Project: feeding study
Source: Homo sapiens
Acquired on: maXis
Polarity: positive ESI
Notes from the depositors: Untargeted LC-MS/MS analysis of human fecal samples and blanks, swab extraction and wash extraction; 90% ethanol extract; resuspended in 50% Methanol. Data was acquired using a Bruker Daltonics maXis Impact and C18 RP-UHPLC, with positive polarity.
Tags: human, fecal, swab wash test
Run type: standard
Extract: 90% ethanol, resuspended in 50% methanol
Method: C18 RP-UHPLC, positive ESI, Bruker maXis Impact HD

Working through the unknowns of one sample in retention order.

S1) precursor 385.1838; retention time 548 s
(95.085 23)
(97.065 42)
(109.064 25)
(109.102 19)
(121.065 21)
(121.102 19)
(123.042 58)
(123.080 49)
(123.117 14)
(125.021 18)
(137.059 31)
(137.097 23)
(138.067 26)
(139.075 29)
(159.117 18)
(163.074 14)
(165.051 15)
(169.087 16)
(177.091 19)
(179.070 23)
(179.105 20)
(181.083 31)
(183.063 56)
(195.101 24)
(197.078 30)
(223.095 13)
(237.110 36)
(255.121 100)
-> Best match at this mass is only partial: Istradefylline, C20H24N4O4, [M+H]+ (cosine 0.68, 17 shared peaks). By mass alone: 109.102 C8H13+.

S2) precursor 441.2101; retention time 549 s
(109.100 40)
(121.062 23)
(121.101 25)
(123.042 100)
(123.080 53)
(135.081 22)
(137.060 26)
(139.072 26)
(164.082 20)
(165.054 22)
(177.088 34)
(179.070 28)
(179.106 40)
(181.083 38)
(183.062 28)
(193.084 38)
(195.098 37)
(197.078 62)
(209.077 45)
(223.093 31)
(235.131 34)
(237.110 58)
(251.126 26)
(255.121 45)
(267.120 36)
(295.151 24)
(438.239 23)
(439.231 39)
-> Tentative formulas, best first: C20H34NaO9+, score 0.12.

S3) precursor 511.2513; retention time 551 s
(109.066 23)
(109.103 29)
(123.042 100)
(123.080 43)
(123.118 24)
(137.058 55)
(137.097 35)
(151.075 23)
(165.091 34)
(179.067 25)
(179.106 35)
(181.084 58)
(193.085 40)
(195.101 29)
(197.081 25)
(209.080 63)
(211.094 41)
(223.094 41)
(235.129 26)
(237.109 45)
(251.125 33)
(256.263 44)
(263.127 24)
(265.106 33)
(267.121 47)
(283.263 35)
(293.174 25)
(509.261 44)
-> By mass alone: 123.118 C9H15+, 109.103 C8H13+.

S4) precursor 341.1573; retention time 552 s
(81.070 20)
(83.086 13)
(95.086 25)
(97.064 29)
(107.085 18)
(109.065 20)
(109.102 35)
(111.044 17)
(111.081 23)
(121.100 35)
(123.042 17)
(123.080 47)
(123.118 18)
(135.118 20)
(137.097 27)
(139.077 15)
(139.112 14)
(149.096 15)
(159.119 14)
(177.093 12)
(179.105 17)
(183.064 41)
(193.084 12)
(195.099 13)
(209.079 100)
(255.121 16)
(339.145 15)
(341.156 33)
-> Tentative composition C15H26NaO7+. The call may need more than this one scan.
Peak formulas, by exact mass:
81.070 C6H9+
83.086 C6H11+
95.086 C7H11+
97.064 C6H9O+
107.085 C8H11+
109.065 C7H9O+
109.102 C8H13+
111.044 C6H7O2+
111.081 C7H11O+
123.118 C9H15+
135.118 C10H15+
139.077 C8H11O2+
139.112 C9H15O+
149.096 C10H13O+
341.156 precursor

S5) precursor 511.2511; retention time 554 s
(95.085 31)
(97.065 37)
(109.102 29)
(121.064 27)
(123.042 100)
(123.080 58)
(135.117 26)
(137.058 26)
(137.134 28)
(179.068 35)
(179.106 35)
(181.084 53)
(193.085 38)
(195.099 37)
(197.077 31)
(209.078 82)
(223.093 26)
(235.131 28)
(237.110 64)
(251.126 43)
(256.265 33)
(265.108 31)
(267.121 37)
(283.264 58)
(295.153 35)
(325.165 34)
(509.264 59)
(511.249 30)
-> By mass alone: 137.134 C10H17+, 109.102 C8H13+.

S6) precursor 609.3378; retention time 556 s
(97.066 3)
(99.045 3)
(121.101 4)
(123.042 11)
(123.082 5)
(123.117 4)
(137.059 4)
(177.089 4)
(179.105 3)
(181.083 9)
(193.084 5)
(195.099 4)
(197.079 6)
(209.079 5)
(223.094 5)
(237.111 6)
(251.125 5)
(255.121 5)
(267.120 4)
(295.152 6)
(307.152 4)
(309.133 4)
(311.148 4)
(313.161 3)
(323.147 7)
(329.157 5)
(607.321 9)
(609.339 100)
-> Tentative formulas, best first: C34H50NaO8+, score 0.10. By mass alone: 123.117 C9H15+, 99.045 C5H7O2+.

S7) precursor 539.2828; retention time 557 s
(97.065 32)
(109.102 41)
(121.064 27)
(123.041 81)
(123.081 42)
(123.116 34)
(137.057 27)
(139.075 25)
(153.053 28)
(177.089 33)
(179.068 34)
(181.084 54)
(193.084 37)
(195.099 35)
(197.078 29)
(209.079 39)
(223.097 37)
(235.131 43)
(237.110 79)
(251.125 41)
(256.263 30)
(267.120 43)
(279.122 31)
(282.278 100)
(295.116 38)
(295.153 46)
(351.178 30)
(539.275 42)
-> By mass alone: 109.102 C8H13+.

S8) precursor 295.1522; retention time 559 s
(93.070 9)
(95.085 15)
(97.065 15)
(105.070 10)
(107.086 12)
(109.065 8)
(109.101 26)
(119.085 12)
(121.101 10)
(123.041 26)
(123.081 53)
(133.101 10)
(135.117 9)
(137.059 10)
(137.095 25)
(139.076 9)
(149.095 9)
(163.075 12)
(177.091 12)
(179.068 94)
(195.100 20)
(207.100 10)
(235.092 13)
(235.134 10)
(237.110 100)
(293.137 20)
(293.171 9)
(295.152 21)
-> Tentative composition C16H23O5+. The call may need more than this one scan.
Peak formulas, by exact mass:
93.070 C7H9+
95.085 C7H11+
97.065 C6H9O+
105.070 C8H9+
107.086 C8H11+
109.065 C7H9O+
109.101 C8H13+
119.085 C9H11+
133.101 C10H13+
135.117 C10H15+
139.076 C8H11O2+
149.095 C10H13O+
163.075 C10H11O2+
207.100 C12H15O3+

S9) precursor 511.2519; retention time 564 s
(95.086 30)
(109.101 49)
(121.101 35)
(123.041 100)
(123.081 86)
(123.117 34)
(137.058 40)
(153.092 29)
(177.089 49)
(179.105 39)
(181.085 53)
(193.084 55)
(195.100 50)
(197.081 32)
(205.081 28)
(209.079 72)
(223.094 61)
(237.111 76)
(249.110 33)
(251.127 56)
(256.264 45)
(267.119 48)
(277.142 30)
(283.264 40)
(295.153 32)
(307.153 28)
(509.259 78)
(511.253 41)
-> By mass alone: 123.117 C9H15+, 95.086 C7H11+.

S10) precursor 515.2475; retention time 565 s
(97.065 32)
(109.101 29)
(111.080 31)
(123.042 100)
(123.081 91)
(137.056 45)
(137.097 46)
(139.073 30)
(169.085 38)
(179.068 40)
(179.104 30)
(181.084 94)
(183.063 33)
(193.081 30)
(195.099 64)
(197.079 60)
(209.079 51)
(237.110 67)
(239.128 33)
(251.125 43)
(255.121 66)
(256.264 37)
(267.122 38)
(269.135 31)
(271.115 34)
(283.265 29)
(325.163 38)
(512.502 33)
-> By mass alone: 109.101 C8H13+.

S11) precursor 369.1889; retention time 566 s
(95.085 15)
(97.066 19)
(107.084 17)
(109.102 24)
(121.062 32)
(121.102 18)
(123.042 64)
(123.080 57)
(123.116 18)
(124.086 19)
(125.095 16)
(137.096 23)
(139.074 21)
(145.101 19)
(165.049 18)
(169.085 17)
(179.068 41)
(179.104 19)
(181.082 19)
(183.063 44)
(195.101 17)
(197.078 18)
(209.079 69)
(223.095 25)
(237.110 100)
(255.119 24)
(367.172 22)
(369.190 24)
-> Tentative composition C19H29O7+. The call may need more than this one scan.
Peak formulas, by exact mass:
95.085 C7H11+
97.066 C6H9O+
109.102 C8H13+
123.116 C9H15+
125.095 C8H13O+
139.074 C8H11O2+
145.101 C11H13+
169.085 C9H13O3+
223.095 C12H15O4+
369.190 precursor

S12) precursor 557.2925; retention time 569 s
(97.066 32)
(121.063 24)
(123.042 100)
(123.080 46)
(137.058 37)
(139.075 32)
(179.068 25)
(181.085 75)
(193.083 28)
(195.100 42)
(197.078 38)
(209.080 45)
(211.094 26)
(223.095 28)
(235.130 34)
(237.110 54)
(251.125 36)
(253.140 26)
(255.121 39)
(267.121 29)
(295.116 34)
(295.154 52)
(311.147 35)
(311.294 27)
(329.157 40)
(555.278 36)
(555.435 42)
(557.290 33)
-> Tentative formulas, best first: C26H46NaO11+, score 0.10.

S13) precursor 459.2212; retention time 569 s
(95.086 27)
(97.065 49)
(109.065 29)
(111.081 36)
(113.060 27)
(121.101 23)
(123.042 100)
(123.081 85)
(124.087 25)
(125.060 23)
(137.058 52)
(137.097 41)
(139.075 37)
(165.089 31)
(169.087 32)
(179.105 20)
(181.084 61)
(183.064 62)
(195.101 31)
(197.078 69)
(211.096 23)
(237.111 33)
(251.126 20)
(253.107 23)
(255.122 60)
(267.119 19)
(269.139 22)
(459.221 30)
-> Tentative formulas, best first: C20H36NaO10+, score 0.14. By mass alone: 95.086 C7H11+.

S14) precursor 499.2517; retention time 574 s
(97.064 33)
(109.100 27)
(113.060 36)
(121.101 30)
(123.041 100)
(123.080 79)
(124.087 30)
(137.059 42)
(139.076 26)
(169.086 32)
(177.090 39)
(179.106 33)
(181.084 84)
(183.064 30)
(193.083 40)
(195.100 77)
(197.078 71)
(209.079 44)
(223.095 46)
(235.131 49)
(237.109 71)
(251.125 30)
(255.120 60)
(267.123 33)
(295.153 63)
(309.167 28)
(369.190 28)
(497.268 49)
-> Tentative formulas, best first: C23H40NaO10+, score 0.10.

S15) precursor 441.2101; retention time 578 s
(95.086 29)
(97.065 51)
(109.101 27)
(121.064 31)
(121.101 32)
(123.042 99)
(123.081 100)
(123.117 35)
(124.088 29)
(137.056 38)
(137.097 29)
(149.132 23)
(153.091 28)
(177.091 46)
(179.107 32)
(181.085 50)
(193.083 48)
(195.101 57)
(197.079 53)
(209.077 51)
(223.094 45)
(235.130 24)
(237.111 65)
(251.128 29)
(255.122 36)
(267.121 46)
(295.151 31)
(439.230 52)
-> Tentative formulas, best first: C20H34NaO9+, score 0.11. By mass alone: 123.117 C9H15+, 95.086 C7H11+.

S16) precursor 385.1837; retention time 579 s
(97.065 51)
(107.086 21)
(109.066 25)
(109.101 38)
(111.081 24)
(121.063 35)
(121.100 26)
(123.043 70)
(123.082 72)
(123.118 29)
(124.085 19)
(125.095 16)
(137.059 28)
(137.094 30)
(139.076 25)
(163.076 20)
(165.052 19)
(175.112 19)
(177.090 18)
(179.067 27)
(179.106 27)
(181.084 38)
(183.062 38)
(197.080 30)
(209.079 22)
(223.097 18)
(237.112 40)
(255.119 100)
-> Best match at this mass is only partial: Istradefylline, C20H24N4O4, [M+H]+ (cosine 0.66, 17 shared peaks). Tentative formulas, best first: C17H30NaO8+, score 0.15. By mass alone: 123.118 C9H15+, 107.086 C8H11+.

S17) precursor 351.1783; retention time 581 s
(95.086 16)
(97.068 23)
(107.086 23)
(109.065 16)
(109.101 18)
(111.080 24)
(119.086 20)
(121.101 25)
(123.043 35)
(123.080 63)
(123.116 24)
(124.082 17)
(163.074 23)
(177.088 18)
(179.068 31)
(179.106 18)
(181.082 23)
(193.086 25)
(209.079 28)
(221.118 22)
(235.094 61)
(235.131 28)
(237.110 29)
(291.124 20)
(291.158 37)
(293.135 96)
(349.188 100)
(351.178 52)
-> Tentative composition C17H28NaO6+. The call may need more than this one scan.
Peak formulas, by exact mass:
95.086 C7H11+
107.086 C8H11+
109.065 C7H9O+
109.101 C8H13+
111.080 C7H11O+
119.086 C9H11+
221.118 C13H17O3+
235.094 C11H16NaO4+
351.178 precursor

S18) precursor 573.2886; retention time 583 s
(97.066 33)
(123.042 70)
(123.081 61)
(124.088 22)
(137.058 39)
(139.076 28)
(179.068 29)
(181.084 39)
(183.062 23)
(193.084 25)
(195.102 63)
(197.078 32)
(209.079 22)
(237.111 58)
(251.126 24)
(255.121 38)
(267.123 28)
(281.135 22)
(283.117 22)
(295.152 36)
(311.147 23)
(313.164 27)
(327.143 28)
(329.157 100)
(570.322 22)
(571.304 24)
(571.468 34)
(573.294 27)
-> Tentative formulas, best first: C26H46NaO12+, score 0.09.

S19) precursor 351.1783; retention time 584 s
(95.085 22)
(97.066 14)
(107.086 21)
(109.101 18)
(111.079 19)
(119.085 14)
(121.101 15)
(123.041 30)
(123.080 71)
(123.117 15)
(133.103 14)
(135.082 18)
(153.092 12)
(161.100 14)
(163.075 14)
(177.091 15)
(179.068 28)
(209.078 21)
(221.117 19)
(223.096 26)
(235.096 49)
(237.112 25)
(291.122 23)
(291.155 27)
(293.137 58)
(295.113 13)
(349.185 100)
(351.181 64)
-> Tentative composition C17H28NaO6+. The call may need more than this one scan.
Peak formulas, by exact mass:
95.085 C7H11+
97.066 C6H9O+
107.086 C8H11+
109.101 C8H13+
119.085 C9H11+
123.117 C9H15+
133.103 C10H13+
135.082 C9H11O+
153.092 C9H13O2+
163.075 C10H11O2+
221.117 C13H17O3+
235.096 C11H16NaO4+
291.122 C14H20NaO5+
291.155 C15H24NaO4+
295.113 C13H20NaO6+
351.181 precursor
